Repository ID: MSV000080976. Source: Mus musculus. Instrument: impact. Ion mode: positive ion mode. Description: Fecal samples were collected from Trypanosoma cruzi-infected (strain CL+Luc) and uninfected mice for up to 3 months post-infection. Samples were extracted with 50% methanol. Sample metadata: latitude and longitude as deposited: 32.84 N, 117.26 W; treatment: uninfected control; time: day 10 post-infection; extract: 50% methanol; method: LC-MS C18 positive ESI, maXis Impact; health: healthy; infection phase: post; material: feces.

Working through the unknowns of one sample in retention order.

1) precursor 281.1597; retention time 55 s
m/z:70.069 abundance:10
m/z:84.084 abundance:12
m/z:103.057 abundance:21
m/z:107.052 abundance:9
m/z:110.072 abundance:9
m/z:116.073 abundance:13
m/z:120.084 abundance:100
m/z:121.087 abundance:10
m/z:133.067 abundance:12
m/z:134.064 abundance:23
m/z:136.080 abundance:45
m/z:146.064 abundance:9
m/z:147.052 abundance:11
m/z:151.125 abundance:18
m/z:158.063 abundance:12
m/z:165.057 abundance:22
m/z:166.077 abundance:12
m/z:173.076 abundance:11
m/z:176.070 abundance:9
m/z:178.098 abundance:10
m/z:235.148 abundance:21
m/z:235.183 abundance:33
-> Formula: undetermined. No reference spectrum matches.

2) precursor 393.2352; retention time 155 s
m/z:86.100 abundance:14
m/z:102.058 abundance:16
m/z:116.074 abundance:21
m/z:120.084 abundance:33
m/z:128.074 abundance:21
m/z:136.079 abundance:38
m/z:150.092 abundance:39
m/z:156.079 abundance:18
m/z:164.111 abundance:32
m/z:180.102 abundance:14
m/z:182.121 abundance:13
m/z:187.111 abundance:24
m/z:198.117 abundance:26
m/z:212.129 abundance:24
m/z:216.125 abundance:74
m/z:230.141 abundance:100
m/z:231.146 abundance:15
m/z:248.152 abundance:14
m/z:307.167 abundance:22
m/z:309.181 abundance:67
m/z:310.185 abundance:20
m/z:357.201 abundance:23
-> Formula: undetermined. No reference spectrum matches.

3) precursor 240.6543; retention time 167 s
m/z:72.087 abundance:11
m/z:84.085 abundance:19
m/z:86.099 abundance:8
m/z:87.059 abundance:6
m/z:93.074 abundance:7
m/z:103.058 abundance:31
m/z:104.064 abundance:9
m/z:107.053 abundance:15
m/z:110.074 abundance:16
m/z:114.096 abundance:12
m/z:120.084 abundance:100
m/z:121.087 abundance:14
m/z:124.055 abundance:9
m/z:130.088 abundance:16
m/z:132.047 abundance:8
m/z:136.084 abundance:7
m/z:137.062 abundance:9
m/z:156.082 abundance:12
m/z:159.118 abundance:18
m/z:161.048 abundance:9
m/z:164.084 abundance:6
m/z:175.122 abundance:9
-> Formula: undetermined. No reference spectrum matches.

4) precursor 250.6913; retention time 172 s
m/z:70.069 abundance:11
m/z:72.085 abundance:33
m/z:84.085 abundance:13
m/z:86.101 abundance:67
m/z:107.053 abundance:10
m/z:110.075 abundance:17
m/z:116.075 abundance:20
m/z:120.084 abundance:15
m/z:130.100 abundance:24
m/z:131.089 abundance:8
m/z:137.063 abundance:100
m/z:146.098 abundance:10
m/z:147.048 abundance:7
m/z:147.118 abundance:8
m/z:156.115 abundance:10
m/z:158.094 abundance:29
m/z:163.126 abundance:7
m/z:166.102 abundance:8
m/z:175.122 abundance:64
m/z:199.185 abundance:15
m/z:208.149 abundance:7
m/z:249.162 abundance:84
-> Formula: undetermined. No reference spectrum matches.

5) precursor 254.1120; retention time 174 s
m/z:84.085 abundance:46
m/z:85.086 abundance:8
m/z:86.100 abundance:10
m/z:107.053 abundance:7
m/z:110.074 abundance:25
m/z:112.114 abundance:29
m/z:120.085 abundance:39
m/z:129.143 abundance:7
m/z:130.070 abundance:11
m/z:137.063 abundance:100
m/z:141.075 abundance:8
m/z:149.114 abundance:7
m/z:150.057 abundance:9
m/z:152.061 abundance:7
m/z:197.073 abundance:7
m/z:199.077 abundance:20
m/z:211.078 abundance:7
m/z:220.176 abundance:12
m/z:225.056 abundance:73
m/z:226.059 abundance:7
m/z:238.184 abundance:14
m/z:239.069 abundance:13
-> Formula: undetermined. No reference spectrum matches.

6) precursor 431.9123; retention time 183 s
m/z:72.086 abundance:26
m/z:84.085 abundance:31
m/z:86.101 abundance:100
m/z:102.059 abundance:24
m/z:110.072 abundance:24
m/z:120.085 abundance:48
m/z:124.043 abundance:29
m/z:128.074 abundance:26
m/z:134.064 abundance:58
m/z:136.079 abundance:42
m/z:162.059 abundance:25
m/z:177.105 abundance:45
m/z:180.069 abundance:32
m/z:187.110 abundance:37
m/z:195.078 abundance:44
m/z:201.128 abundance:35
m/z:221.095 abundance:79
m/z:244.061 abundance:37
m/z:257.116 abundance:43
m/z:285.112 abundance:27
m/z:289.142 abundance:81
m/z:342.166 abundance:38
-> Formula: undetermined. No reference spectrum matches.

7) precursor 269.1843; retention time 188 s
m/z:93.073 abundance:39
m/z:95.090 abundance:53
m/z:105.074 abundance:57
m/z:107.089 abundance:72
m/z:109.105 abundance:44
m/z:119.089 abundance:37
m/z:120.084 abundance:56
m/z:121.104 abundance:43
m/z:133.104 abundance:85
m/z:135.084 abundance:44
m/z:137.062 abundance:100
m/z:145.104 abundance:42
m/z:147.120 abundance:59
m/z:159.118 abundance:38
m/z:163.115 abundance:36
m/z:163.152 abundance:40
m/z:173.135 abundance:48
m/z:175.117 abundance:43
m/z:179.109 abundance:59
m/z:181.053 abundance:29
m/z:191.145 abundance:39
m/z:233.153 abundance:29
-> Formula: undetermined. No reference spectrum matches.

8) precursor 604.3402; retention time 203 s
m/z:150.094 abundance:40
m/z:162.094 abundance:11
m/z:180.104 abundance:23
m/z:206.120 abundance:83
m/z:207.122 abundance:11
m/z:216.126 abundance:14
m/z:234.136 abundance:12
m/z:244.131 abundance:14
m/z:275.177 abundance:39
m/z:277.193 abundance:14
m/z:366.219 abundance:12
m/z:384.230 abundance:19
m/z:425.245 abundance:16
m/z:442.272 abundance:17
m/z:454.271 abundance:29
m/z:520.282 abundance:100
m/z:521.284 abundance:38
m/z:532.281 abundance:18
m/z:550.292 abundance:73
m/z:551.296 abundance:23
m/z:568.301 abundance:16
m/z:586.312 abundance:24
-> Formula candidates: C35H46N3O6+ (94% of fragment height). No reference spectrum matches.

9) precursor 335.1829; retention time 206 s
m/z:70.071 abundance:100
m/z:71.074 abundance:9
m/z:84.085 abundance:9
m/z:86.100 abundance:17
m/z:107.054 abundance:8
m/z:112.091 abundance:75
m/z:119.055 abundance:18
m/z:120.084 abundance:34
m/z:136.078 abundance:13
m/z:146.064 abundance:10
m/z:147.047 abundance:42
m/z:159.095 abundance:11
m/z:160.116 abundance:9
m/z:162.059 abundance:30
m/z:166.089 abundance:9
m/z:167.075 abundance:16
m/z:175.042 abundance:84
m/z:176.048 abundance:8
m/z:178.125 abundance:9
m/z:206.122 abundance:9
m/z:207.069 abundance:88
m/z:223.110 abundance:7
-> Formula: undetermined. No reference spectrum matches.

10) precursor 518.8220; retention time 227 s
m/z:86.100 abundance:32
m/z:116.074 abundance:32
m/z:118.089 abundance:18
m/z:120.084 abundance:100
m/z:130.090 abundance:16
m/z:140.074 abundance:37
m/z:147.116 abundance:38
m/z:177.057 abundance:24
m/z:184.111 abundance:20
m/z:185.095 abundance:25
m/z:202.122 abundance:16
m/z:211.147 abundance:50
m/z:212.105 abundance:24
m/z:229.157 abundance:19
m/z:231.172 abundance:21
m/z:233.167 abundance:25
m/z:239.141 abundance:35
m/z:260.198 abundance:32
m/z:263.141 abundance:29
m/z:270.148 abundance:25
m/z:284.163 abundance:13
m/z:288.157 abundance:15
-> Formula: undetermined. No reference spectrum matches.

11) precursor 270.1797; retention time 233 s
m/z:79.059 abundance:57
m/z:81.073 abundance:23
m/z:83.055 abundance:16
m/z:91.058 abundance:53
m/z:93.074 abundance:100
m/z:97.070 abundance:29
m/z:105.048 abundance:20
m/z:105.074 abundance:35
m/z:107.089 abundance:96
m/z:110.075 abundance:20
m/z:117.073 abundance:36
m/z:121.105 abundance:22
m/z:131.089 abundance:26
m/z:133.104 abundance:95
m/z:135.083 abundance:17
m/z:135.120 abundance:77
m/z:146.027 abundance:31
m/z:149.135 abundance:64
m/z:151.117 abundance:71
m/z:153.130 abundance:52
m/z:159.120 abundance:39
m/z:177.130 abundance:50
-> Formula: undetermined. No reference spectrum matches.

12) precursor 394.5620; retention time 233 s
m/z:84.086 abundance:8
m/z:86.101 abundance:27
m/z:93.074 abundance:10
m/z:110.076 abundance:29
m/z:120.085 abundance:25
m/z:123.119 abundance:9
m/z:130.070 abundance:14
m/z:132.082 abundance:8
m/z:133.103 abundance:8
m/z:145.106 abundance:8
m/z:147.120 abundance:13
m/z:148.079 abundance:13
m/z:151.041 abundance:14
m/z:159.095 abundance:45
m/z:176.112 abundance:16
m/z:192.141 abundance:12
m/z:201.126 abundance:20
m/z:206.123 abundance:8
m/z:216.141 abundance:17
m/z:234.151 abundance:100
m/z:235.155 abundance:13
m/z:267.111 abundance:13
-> Formula: undetermined. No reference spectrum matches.

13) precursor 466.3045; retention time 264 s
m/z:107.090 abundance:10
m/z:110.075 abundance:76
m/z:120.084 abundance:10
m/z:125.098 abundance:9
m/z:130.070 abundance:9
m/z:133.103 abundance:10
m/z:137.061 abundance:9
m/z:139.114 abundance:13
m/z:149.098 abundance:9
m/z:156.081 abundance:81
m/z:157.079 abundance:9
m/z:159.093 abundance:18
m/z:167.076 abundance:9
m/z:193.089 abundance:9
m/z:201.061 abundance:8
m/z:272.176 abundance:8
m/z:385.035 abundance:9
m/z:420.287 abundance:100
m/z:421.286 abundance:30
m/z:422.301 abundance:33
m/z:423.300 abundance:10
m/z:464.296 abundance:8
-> Precursor loses CH3NO to 421.286. Formula: undetermined. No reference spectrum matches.

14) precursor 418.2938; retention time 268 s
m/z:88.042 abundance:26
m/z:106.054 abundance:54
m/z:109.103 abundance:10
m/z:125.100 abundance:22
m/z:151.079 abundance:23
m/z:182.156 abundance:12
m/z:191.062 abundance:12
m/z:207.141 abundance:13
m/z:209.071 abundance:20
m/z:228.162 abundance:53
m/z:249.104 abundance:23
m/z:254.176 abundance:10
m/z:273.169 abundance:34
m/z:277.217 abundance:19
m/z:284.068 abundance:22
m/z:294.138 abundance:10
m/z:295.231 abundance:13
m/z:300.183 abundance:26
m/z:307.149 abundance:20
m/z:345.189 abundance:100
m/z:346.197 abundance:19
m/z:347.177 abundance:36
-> Formula candidates: C20H40N3O6+ (62% of fragment height). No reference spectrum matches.

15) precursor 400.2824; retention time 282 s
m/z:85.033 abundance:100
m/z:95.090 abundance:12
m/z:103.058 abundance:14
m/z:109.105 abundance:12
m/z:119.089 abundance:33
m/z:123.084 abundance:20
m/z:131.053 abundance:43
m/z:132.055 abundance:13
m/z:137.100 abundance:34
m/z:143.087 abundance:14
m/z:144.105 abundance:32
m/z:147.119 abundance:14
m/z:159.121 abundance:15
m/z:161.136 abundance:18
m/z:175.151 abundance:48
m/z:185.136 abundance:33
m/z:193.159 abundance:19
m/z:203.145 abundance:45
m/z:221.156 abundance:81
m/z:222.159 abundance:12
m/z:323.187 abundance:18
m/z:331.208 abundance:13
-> Formula: undetermined. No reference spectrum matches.

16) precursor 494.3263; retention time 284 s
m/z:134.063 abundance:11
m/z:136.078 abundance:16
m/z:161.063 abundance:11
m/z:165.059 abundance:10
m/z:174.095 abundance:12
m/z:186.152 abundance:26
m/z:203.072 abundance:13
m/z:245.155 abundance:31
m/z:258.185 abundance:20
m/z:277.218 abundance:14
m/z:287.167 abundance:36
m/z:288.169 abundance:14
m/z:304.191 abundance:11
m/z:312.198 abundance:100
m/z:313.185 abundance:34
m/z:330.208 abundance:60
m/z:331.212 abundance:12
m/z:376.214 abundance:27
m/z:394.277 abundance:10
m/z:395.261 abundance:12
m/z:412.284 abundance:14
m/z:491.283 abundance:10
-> Formula: undetermined. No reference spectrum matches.

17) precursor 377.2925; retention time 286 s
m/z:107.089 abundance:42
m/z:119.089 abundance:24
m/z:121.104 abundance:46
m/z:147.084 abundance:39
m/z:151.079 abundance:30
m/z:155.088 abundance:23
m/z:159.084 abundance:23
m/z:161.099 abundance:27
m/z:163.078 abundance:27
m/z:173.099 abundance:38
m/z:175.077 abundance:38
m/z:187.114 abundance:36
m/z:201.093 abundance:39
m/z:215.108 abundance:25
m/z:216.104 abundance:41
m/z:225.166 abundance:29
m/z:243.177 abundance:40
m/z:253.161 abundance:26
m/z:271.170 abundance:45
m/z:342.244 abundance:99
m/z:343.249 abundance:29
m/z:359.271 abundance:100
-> Formula: undetermined. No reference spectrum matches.

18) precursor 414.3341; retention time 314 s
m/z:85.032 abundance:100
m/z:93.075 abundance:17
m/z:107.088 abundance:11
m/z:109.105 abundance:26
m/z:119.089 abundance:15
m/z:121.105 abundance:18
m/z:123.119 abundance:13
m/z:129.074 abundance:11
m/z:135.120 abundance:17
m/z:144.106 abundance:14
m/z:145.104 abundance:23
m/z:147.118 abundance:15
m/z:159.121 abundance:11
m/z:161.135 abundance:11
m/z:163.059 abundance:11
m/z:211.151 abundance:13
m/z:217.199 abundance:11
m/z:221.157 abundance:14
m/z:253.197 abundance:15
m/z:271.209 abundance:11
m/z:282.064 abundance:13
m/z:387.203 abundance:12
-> Formula: undetermined. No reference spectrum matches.

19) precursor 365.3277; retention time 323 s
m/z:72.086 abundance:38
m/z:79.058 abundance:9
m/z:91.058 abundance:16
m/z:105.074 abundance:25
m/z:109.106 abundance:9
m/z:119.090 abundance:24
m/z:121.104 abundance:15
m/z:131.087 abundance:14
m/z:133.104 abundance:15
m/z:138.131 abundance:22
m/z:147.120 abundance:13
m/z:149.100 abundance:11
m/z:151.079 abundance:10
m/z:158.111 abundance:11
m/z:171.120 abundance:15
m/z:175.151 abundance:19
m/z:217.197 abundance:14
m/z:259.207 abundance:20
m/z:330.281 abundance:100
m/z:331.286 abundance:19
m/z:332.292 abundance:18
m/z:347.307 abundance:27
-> Formula: undetermined. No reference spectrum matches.

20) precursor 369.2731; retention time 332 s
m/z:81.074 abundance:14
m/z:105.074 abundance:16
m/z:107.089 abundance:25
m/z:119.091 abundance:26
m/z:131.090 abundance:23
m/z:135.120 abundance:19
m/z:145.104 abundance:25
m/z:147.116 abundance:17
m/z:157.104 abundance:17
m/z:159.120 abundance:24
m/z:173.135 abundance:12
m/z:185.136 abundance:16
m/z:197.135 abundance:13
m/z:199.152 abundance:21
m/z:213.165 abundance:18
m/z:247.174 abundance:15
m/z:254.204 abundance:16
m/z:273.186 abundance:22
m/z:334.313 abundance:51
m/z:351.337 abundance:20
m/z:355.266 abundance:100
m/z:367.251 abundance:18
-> Formula: undetermined. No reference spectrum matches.

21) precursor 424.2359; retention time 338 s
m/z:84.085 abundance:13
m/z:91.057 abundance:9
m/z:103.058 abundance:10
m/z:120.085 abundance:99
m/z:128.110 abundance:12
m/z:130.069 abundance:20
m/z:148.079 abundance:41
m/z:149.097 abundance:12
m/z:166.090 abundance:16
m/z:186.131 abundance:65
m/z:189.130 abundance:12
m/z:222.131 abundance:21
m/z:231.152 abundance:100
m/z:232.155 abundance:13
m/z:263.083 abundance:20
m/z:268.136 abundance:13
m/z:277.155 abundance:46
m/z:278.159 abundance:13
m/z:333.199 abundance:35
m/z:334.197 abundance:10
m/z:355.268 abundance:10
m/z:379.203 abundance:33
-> Formula: undetermined. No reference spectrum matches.

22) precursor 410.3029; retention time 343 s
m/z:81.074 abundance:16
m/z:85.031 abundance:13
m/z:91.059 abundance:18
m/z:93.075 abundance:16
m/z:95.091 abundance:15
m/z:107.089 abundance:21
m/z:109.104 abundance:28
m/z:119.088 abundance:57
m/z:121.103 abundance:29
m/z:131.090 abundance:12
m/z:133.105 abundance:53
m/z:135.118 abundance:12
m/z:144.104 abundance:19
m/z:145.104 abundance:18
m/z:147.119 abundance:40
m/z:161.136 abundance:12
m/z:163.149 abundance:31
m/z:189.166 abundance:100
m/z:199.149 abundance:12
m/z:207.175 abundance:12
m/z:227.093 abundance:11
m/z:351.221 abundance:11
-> Formula: undetermined. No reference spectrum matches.
